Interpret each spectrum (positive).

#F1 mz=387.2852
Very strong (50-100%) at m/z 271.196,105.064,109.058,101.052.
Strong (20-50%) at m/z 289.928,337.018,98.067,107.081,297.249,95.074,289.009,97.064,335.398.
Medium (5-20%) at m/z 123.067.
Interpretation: Best ion formula, uncertain: C25H39O3+. This scan alone may not settle the call. Much of the strong signal is not assigned to this ion. It comes off at 2 s.

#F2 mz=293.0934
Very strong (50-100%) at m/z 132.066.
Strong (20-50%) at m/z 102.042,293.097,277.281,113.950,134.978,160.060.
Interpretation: Likely EDTA, O=C(O)CN(CCN(CC(=O)O)CC(=O)O)CC(=O)O or a close isomer (C10H16N2O8, [M+H]+). It comes off at 4 s.
Assigned peaks: 132.066 C5H10NO3+ | 160.060 C6H10NO4+ | 293.097 precursor
Ranked candidates for C10H16N2O8 [M+H]+: EDTA, O=C(O)CN(CCN(CC(=O)O)CC(=O)O)CC(=O)O: 0.41 | other: 0.59

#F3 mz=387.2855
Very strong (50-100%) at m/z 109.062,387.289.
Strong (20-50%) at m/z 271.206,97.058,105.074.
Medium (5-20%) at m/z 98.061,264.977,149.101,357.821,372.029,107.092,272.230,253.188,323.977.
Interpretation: The ion is C25H39O3+. Much of the strong signal is not assigned to this ion. It comes off at 70 s.

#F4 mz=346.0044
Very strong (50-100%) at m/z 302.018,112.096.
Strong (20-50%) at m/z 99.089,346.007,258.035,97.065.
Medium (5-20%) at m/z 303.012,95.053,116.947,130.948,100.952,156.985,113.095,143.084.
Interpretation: Small ions: 143.084 C11H11+, 97.065 C6H9O+. It comes off at 115 s.

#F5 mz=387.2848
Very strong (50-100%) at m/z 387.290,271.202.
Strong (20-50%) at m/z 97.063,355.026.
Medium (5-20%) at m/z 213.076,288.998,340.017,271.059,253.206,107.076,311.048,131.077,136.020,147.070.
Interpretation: Best ion formula, uncertain: C25H39O3+. Much of the strong signal is not assigned to this ion. It comes off at 132 s.

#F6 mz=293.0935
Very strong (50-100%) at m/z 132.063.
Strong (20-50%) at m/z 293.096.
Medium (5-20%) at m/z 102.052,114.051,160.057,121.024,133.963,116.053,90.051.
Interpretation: Best ion formula, uncertain: C10H17N2O8+. This scan alone may not settle the call. It comes off at 142 s.

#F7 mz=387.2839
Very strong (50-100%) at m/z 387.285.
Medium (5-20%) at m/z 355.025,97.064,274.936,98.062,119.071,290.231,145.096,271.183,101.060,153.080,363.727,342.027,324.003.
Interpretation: Best ion formula, uncertain: C25H39O3+. This scan alone may not settle the call. It comes off at 164 s.

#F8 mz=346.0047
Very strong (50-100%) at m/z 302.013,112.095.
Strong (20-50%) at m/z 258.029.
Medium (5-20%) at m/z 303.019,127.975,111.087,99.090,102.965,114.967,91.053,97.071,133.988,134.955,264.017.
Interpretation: Small ions: 99.090 C5H11N2+, 91.053 C7H7+. It comes off at 259 s.

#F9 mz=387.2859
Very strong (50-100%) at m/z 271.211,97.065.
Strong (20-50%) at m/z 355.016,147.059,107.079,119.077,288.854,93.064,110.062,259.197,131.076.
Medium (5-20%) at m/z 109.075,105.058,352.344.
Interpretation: Small ions: 109.075 C6H9N2+, 97.065 C6H9O+. It comes off at 260 s.

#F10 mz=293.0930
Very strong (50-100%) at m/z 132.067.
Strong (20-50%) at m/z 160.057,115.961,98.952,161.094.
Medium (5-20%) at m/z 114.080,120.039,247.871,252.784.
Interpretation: Best ion formula, uncertain: C14H17N2O3S+. It comes off at 269 s.

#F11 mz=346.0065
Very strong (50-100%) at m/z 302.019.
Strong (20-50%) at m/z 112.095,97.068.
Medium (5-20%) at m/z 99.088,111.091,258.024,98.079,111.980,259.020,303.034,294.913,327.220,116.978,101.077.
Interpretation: Losses from the precursor: CO2 to 302.019. Small ions: 111.091 C6H11N2+. It comes off at 349 s.

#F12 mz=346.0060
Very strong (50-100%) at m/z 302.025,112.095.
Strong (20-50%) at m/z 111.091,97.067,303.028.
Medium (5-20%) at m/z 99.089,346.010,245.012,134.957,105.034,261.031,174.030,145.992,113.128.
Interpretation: Small ions: 111.091 C6H11N2+. It comes off at 414 s.

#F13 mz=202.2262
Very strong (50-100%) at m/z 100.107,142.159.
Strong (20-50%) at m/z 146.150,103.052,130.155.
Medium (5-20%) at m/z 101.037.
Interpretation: Small ions: 142.159 C9H20N+. It comes off at 472 s.

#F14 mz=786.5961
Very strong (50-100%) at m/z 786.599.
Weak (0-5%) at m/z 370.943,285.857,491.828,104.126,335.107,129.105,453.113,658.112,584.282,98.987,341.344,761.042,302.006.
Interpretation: Best ion formula, uncertain: C44H85NO8P+. This scan alone may not settle the call. It comes off at 485 s.

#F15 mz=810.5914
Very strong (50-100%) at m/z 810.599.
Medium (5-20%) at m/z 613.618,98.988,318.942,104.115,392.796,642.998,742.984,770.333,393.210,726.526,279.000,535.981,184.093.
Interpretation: Best ion formula, uncertain: C46H85NO8P+. This scan alone may not settle the call. It comes off at 486 s.

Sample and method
Instrument: micrOTOF-Q II
Run type: blank
Study: Study on the metabolomics and lipidomics approach of cells infected by SARS-CoV-2 virus
